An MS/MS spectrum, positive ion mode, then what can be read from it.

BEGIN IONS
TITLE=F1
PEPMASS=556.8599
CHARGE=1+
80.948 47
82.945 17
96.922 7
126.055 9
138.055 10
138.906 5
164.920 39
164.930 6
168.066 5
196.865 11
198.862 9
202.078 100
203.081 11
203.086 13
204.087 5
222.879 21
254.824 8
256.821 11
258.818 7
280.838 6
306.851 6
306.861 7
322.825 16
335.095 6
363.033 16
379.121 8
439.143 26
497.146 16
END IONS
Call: Fragments with one fitting formula: 138.055 C7H8NO2+, 126.055 C6H8NO2+. tR 0.7 min.

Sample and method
Acquired on: Orbitrap Exploris 120
Preparation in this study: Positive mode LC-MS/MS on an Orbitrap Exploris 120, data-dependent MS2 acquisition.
Study design: Interlaboratory LC-MS comparison of marine dissolved organic matter and algal extracts. Samples include an algal extract, a marine DOM sample, and mixtures of the two at different ratios, measured in triplicate with blanks and QC.
Method: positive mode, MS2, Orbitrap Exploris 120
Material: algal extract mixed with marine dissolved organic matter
Dataset: DOM Interlab LCMS Study - Lab 19
